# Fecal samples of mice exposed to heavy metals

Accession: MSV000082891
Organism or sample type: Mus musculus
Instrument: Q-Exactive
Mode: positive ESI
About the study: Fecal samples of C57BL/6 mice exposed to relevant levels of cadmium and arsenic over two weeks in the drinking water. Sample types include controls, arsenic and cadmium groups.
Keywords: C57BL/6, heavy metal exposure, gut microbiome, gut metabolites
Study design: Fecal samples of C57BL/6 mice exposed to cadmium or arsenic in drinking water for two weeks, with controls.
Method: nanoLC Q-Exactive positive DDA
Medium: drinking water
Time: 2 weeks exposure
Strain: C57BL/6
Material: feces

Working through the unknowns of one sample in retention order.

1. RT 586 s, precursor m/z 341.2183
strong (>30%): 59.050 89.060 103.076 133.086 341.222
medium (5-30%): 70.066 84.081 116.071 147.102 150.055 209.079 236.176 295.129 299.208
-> Likely formula C16H28N4O4 ([M+H]+, ion C16H29N4O4+). Class: Carboxylic acids and derivatives. A better scan would help confirm this. Estimated probability 0.83.
Fragment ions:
  m/z 59.050 C3H7O+
  m/z 70.066 C4H8N+
  m/z 84.081 C5H10N+
  m/z 103.076 C5H11O2+
  m/z 116.071 C5H10NO2+
  m/z 147.102 C7H15O3+
  m/z 150.055 C8H8NO2+
  m/z 236.176 C13H22N3O+
  m/z 299.208 C14H27N4O3+ (loss of C2H2O)
  m/z 341.222 C16H29N4O4+ (precursor)

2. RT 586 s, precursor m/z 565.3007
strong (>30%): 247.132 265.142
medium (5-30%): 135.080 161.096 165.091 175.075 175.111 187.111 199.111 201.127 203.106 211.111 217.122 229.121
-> Unassigned.

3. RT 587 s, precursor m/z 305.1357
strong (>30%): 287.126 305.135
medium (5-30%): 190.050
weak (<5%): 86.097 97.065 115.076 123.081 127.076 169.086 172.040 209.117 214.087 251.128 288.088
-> Ion formula probably C15H22NaO5+. This ion alone may not settle the call. Estimated probability 0.60.
Fragment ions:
  m/z 97.065 C6H9O+
  m/z 115.076 C6H11O2+
  m/z 123.081 C8H11O+
  m/z 127.076 C7H11O2+
  m/z 169.086 C9H13O3+
  m/z 209.117 C12H17O3+ (loss of C3H5NaO2)
  m/z 251.128 C14H19O4+ (loss of CH3NaO)
  m/z 287.126 C15H20NaO4+ (loss of H2O)
  m/z 305.135 C15H22NaO5+ (precursor)
